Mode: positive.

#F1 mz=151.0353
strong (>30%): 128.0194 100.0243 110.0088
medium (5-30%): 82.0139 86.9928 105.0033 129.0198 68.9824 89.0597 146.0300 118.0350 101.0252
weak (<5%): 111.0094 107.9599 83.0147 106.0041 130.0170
Probably not a sample metabolite as such: magnesium adduct ion, MgC5H7N2O2+. Elutes at 2.0 min.

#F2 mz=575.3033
strong (>30%): 159.1128 [C7H15N2O2+] 101.0710 [C4H9N2O+] 132.1021 [C6H14NO2+] 187.1080 [C8H15N2O3+] 84.0445 [C4H6NO+] 86.0965 [C5H12N+] 371.1924
medium (5-30%): 70.0654 [C4H8N+] 315.1664 [C13H23N4O5+] 72.0811 [C4H10N+] 213.1233 [C10H17N2O3+] 258.1085 [C10H16N3O5+] 240.0981 [C10H14N3O4+] 160.1160 230.1135 [C9H16N3O4+] 195.0767 [C9H11N2O3+] 91.8900 114.0914 [C6H12NO+] 243.1335 [C11H19N2O4+] 91.8924 102.0550 [C4H8NO2+] 465.7298 197.1285 [C10H17N2O2+] 527.6687 201.1236 [C9H17N2O3+] 74.9601 193.8130 444.2079 [C18H30N5O8+] 253.0656 87.0553 [C3H7N2O+] 66.0086 59.9821
weak (<5%): 50.9437
C24H43N6O10+; most likely C24H42N6O10 as [M+H]+. No structure assigned. This scan alone may not settle the call. Elutes at 2.2 min.

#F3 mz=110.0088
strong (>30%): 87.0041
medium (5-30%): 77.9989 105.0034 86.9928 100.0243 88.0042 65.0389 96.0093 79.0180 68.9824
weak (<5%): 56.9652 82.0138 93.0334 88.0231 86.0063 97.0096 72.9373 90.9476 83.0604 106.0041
Probably not a sample metabolite as such: magnesium adduct ion, MgC3H4NO2+. Elutes at 2.2 min.

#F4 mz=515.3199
strong (>30%): 72.0810 [C4H10N+] 171.1492 [C9H19N2O+]
medium (5-30%): 199.1445 [C10H19N2O2+] 228.1342 [C10H18N3O3+] 327.2025 [C15H27N4O4+] 129.1024 [C6H13N2O+] 157.0972 [C7H13N2O2+] 299.2074 [C14H27N4O3+] 70.0654 [C4H8N+] 189.1235 [C8H17N2O3+] 317.1817 [C13H25N4O5+] 426.2711 [C20H36N5O5+ (C3H7NO2 lost)] 183.1131 [C9H15N2O2+] 398.2769 [C19H36N5O4+] 312.1918 [C15H26N3O4+] 270.1809 [C13H24N3O3+] 328.2059
weak (<5%): 172.1528 129.0661 [C5H9N2O2+] 246.1446 [C10H20N3O4+] 225.1960 200.1398 215.1389 256.1655 282.1807 253.1902 200.1480 229.1385 73.0846 55.0547 171.1127 381.2483
C23H43N6O7+; most likely C23H42N6O7 as [M+H]+. No structure assigned. Likely class: Carboxylic acids and derivatives. Elutes at 2.0 min.
Ranked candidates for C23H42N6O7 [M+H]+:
  CC(NC(=O)C(NC(=O)C(C)NC(=O)CNC(=O)C(NC(=O)C(N)C(C)C)C(C)C)C(C)C)C(=O)O (in silico) (13%)
  other (87%)

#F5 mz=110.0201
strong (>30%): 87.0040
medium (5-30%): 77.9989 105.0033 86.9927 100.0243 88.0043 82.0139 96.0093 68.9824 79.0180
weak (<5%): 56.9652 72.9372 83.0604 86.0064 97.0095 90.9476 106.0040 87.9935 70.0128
Probably not a sample metabolite as such: magnesium adduct ion, MgC2H4N3O+. Elutes at 2.2 min.

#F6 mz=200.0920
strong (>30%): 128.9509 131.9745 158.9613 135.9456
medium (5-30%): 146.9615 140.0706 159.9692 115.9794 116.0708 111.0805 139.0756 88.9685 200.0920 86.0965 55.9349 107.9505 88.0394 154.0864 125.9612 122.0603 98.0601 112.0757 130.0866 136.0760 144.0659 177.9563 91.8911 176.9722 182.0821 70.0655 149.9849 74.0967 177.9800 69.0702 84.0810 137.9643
Ion formula probably C9H14NO4+. Another ion of the same compound would help confirm this. Some main peaks are unassigned, so the spectrum may be mixed. Elutes at 2.2 min.

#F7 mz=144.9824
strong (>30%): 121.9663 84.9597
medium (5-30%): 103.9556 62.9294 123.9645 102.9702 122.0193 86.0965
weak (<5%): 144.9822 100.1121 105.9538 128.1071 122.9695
Reads as inorganic or metal-containing ion. Elutes at 2.1 min.

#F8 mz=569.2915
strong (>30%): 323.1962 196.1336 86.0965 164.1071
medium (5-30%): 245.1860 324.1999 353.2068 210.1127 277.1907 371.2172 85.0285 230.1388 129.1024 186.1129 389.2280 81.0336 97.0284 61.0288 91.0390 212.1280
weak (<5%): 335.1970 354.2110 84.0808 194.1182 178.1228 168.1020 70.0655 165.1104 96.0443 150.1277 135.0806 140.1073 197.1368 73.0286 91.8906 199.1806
Mass differences fit C12H20O10 to 245.1860. By mass alone: 164.1071 C10H14NO+, 129.1024 C6H13N2O+, 97.0284 C5H5O2+, 91.0390 C3H7O3+, 86.0965 C5H12N+, 85.0285 C4H5O2+, 81.0336 C5H5O+, 61.0288 C2H5O2+. Candidate ion formulas, none certain: C23H42N6NaO9+, score 0.08. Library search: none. Elutes at 2.1 min.

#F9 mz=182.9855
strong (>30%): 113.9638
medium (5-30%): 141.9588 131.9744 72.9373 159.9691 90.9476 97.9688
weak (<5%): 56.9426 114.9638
Reads as inorganic or metal-containing ion. Elutes at 2.1 min.

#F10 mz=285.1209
strong (>30%): 116.0707 [C5H10NO2+] 285.1207 [precursor] 188.0684 [C9H11NNaO2+ (C5H7NO lost)] 143.1181 [C7H15N2O+]
medium (5-30%): 86.0965 [C5H12N+] 134.0966 [C9H12N+] 138.0526 [C5H9NNaO2+] 70.0654 [C4H8N+] 197.1287 [C10H17N2O2+ (C4HNaO lost)] 91.8923 171.1125 [C8H15N2O2+]
weak (<5%): 189.0717 167.0814 [C8H11N2O2+] 91.8898 84.0809 171.8752 89.0599 199.2013 194.1180 151.0394 137.1826 180.0097 152.1377 148.0280 73.9717
Ion formula probably C14H18N2NaO3+. Likely class: Carboxylic acids and derivatives. Elutes at 2.1 min.
Ranked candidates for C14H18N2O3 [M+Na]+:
  Prolylyphenylalanine, O=C(O)C(Cc1ccccc1)NC(=O)C1CCCN1 (19%)
  other (81%)

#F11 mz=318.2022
strong (>30%): 173.1286 [C8H17N2O2+] 159.1128 [C7H15N2O2+] 86.0965 [C5H12N+]
medium (5-30%): 188.0708 201.1237 [C9H17N2O3+] 187.1079 [C8H15N2O3+] 87.0554 [C3H7N2O+] 174.1320 72.0811 [C4H10N+] 274.1182 205.0974 [C11H13N2O2+] 159.0914 [C10H11N2+] 70.0290 [C3H4NO+] 60.0448 [C2H6NO+]
weak (<5%): 146.0602 [C9H8NO+] 91.8903 114.0915 [C6H12NO+] 130.0654 [C9H8N+] 143.0453 132.0809 118.0864 132.1022 128.1072 231.1698 158.0842 74.0240
[M+H]+ of C14H27N3O5; a weak lead is Ser-Val-Leu, CC(C)CC(NC(=O)C(NC(=O)C(N)CO)C(C)C)C(=O)O or something close to it. Likely class: Carboxylic acids and derivatives. Elutes at 2.1 min.
Ranked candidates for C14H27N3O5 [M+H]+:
  Ser-Val-Ile, CCC(C)C(NC(=O)C(NC(=O)C(N)CO)C(C)C)C(=O)O (20%)
  Ser-Val-Leu, CC(C)CC(NC(=O)C(NC(=O)C(N)CO)C(C)C)C(=O)O (15%)
  Ser-Leu-Val, CC(C)CC(NC(=O)C(N)CO)C(=O)NC(C(=O)O)C(C)C (7%)
  other (58%)

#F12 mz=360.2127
strong (>30%): 118.0863 [C5H12NO2+] 215.1390 [C10H19N2O3+] 197.1287 [C10H17N2O2+] 86.0965 [C5H12N+] 72.0810 [C4H10N+] 129.0660 [C5H9N2O2+]
medium (5-30%): 102.0551 [C4H8NO2+] 243.1344 [C11H19N2O4+] 225.1237 [C11H17N2O3+] 84.0445 [C4H6NO+] 170.1177 [C9H16NO2+] 198.1320 119.0898 216.1427 69.0701 [C5H9+] 121.0649 [C8H9O+]
weak (<5%): 84.0809 [C5H10N+] 116.0708 [C5H10NO2+] 141.0661 85.0285 87.0998 231.1707 235.2804 256.0287 279.9961 218.8894 72.9269 64.0682 131.9062 55.9685
[M+H]+ of C16H29N3O6; a weak lead is Glu-Ile-Val, CCC(C)C(NC(=O)C(N)CCC(=O)O)C(=O)NC(C(=O)O)C(C)C or something close to it. Likely class: Polypeptides. Elutes at 2.0 min.
Ranked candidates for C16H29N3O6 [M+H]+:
  Glu-Ile-Val, CCC(C)C(NC(=O)C(N)CCC(=O)O)C(=O)NC(C(=O)O)C(C)C (34%)
  Glu-Leu-Val, CC(C)CC(NC(=O)C(N)CCC(=O)O)C(=O)NC(C(=O)O)C(C)C (9%)
  other (57%)

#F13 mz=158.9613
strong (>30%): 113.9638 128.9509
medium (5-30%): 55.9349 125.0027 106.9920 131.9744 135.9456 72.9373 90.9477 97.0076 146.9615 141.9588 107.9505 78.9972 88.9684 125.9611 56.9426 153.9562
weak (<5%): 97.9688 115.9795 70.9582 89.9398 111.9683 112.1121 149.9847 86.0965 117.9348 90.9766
Reads as inorganic or metal-containing ion. Elutes at 2.1 min.

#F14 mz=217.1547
strong (>30%): 146.1177 [C7H16NO2+ (C3H5NO lost)] 86.0964 [C5H12N+]
medium (5-30%): 84.9596 157.1339 [C8H17N2O+ (C2H4O2 lost)] 135.0036 147.1210 72.0810 [C4H10N+] 160.0755 144.0810 189.0438 194.9734
weak (<5%): 56.9652 176.9718 87.0996 171.0328 123.0806 91.8905 162.1536 194.8465 105.0035 60.0395 87.0124 92.0318 129.8912 132.9883 158.8405
C10H21N2O3+; most likely C10H20N2O3 as [M+H]+. No structure assigned. Likely class: Carboxylic acids and derivatives. This scan alone may not settle the call. Elutes at 2.1 min.

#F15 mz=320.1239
strong (>30%): 188.0706 [C11H10NO2+] 86.0965 [C5H12N+] 159.1127 130.0654 [C9H8N+] 205.0973 [C11H13N2O2+]
medium (5-30%): 70.0655 [C4H8N+] 146.0604 [C9H8NO+] 143.1183 88.0395 [C3H6NO2+] 143.0456 [C5H7N2O3+] 160.1163 274.1194 [C14H16N3O3+ (CH2O2 lost)] 320.1247 [precursor] 91.8909 132.0809 [C9H10N+] 84.0809 [C5H10N+] 72.0811 [C4H10N+] 189.0746 151.0391 [C8H7O3+] 285.0870 [C15H13N2O4+ (H2O + NH3 lost)] 116.0708 [C5H10NO2+] 159.0918 [C10H11N2+] 302.1140 [C15H16N3O4+ (H2O lost)] 243.0763 [C13H11N2O3+ (C2H7NO2 lost)] 132.1021 150.0583 239.0825 [C14H11N2O2+ (CH7NO3 lost)] 104.0529 60.0449 [C2H6NO+] 257.9821 198.8044 105.9041 284.1043
[M+H]+ of C15H17N3O5; a weak lead is aspartyltryptophan, NC(CC(=O)O)C(=O)NC(Cc1c[nH]c2ccccc12)C(=O)O or something close to it. Likely class: Carboxylic acids and derivatives. Elutes at 2.1 min.
Ranked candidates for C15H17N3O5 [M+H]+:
  aspartyltryptophan, NC(CC(=O)O)C(=O)NC(Cc1c[nH]c2ccccc12)C(=O)O (69%)
  NC(CC(=O)NC(Cc1c[nH]c2ccccc12)C(=O)O)C(=O)O (3%)
  other (28%)

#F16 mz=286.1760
strong (>30%): 116.0707 [C5H10NO2+] 143.1180 [C7H15N2O+]
medium (5-30%): 129.1024 [C6H13N2O+] 86.0965 [C5H12N+] 70.0654 [C4H8N+] 72.0810 [C4H10N+] 157.0971 [C7H13N2O2+] 171.1127 [C8H15N2O2+] 117.0740
weak (<5%): 132.1019 156.0770 144.1218 110.0714 132.0811 91.8919 264.8730
[M+H]+ of C13H23N3O4; a weak lead is Gly-Ile-Pro, CCC(C)C(NC(=O)CN)C(=O)N1CCCC1C(=O)O or something close to it. Likely class: Carboxylic acids and derivatives. Elutes at 2.0 min.
Ranked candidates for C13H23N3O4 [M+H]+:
  Gly-Ile-Pro, CCC(C)C(NC(=O)CN)C(=O)N1CCCC1C(=O)O (50%)
  Gly-Leu-Pro, CC(C)CC(NC(=O)CN)C(=O)N1CCCC1C(=O)O (7%)
  other (43%)

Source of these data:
Species: Homo sapiens
Instrument: Q Exactive
Preparation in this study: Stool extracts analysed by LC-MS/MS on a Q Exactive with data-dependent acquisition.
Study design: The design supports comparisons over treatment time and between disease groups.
Sample metadata: material: feces; time: week 4; clinical group: inflammatory bowel disease
Study: Untargeted Metabolomics Samples UCSD
Keywords: untargeted metabolomics, LCMS
MassIVE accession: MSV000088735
